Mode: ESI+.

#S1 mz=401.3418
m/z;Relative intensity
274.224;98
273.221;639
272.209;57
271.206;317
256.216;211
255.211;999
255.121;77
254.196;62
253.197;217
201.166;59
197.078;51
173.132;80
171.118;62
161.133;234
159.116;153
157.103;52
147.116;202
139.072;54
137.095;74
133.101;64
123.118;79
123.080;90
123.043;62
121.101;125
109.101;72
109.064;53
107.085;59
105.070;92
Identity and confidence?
Likely formula C27H44O2 ([M+H]+, ion C27H45O2+). A better scan would help confirm this. RT 473 s.
Ranked candidates: C=C(C)CCC1OC2CC3C4CCC5CC(O)CCC5(C)C4CCC3(C)C2C1C as [M+H]+ (0.25); CC(CO)CCC1OC2CC3C4CCC5CC(O)CCC5(C)C4CCC3(C)C2C1C as [M+H-H2O]+ (0.05); CC(CO)CCC1OC2CC3C4CC=C5CCCCC5(C)C4CCC3(C)C2C1C as [M+H]+ (0.05); Sapogenins, CC1CCC2(OC1)OC1CC3C4CCC5CCCCC5(C)C4CCC3(C)C1C2C as [M+H]+ (0.04); not listed (0.61)
Peaks: m/z 273.221 C19H29O+; m/z 271.206 C19H27O+; m/z 255.211 C19H27+; m/z 173.132 C13H17+; m/z 171.118 C13H15+; m/z 161.133 C12H17+; m/z 147.116 C11H15+; m/z 137.095 C9H13O+; m/z 133.101 C10H13+; m/z 123.118 C9H15+; m/z 123.080 C8H11O+; m/z 121.101 C9H13+; m/z 109.101 C8H13+; m/z 109.064 C7H9O+; m/z 107.085 C8H11+; m/z 105.070 C8H9+

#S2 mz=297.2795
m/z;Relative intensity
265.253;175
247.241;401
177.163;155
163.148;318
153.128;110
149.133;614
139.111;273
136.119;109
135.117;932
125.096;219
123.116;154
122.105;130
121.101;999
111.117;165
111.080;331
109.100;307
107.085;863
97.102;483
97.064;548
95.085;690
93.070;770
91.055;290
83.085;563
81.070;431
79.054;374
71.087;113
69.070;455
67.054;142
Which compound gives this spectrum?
Likely formula C19H36O2 ([M+H]+, ion C19H37O2+). RT 477 s.
Peaks: m/z 265.253 C18H33O+; m/z 247.241 C18H31+; m/z 163.148 C12H19+; m/z 153.128 C10H17O+; m/z 149.133 C11H17+; m/z 139.111 C9H15O+; m/z 135.117 C10H15+; m/z 125.096 C8H13O+; m/z 123.116 C9H15+; m/z 121.101 C9H13+; m/z 111.117 C8H15+; m/z 111.080 C7H11O+; m/z 109.100 C8H13+; m/z 107.085 C8H11+; m/z 97.102 C7H13+; m/z 97.064 C6H9O+; m/z 95.085 C7H11+; m/z 93.070 C7H9+; m/z 91.055 C7H7+; m/z 83.085 C6H11+; m/z 81.070 C6H9+; m/z 79.054 C6H7+; m/z 69.070 C5H9+; m/z 67.054 C5H7+

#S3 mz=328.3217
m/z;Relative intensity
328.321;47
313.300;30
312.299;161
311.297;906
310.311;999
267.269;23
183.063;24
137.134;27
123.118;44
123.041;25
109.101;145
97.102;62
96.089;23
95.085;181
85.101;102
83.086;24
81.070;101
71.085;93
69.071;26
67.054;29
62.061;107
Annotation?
[M+H]+ of C20H41NO2; a weak lead is NAE 18:0, CCCCCCCCCCCCCCCCCC(=O)NCCO or something close to it. Class: Organonitrogen compounds. RT 485 s.
Ranked candidates for C20H41NO2 [M+H]+: NAE 18:0, CCCCCCCCCCCCCCCCCC(=O)NCCO (0.58); not listed (0.42)
Peaks: m/z 328.321 C20H42NO2+ (precursor); m/z 310.311 C20H40NO+; m/z 123.118 C9H15+; m/z 109.101 C8H13+; m/z 97.102 C7H13+; m/z 95.085 C7H11+; m/z 85.101 C6H13+; m/z 81.070 C6H9+; m/z 71.085 C5H11+; m/z 62.061 C2H8NO+

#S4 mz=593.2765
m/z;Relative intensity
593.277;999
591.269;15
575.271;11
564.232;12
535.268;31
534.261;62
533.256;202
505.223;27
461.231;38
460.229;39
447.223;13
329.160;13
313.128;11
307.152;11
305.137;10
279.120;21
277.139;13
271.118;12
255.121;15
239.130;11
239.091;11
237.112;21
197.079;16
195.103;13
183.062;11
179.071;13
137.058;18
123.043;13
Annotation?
Losses from the precursor: C2H4O2 to 533.256, C5H8O4 to 461.231. Ranked ion formulas (unconfirmed): C29H46NaO9S+ (score 0.11, explains 96%). RT 489 s.

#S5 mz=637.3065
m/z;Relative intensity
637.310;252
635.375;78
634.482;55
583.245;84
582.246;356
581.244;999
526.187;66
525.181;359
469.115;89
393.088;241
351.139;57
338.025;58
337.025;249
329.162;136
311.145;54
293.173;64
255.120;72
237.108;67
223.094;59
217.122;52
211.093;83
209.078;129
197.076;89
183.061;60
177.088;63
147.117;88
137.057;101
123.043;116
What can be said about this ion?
Losses from the precursor: C4H8 to 581.244. By mass alone: 147.117 C11H15+. RT 491 s.

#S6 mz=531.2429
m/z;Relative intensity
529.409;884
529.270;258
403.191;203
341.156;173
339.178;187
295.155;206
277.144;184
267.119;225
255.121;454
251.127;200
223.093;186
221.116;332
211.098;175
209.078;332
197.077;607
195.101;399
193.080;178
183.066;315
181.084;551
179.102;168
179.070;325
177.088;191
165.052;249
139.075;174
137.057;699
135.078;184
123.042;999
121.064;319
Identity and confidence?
Ion formula probably C25H39O12+. A better scan would help confirm this. Much of the strong signal is not assigned to this ion. RT 519 s.

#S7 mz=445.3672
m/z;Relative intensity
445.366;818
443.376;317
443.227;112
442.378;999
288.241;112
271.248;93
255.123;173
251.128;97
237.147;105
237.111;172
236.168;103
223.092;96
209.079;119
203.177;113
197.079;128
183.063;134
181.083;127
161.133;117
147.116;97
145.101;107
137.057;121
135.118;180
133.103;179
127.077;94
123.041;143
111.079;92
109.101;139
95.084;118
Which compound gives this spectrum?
Ion formula probably C29H49O3+. A better scan would help confirm this. Much of the strong signal is not assigned to this ion. RT 522 s.

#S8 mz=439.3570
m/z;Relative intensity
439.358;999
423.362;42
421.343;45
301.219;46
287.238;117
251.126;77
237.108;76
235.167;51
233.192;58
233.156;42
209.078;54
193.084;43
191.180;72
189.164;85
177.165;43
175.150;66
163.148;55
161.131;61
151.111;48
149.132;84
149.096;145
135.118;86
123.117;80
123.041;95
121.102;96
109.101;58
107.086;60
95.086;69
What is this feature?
Likely formula C30H46O2 ([M+H]+, ion C30H47O2+). RT 536 s.
Ranked candidates for C30H46O2 [M+H]+: CC1CCC2(C)CCC3(C)C(=CC(=O)C4C5(C)CCC(=O)C(C)(C)C5CCC43C)C2C1C (0.08); CC1(CO)CCC2(C)CCC3(C)C(=CC(=O)C4C5(C)CC=CC(C)(C)C5CCC43C)C2C1 (0.07); CC1(C)C=C2C3CC(=O)C4C5(C)CCC(=O)C(C)(C)C5CCC4(C)C3(C)CCC2(C)CC1 (0.06); not listed (0.79)
Peaks: m/z 439.358 C30H47O2+ (precursor); m/z 287.238 C20H31O+; m/z 191.180 C14H23+; m/z 189.164 C14H21+; m/z 177.165 C13H21+; m/z 163.148 C12H19+; m/z 151.111 C10H15O+; m/z 149.132 C11H17+; m/z 149.096 C10H13O+; m/z 123.117 C9H15+; m/z 121.102 C9H13+; m/z 109.101 C8H13+; m/z 107.086 C8H11+; m/z 95.086 C7H11+

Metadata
Source: Ceratotherium simum simum
MS platform: maXis
Study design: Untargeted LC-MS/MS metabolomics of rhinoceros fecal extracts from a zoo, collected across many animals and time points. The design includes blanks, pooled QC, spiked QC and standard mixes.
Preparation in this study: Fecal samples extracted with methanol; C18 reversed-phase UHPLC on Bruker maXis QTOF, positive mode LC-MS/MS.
Run details: material: feces; extract: methanol; method: C18 UHPLC, Bruker maXis QTOF, positive mode
Data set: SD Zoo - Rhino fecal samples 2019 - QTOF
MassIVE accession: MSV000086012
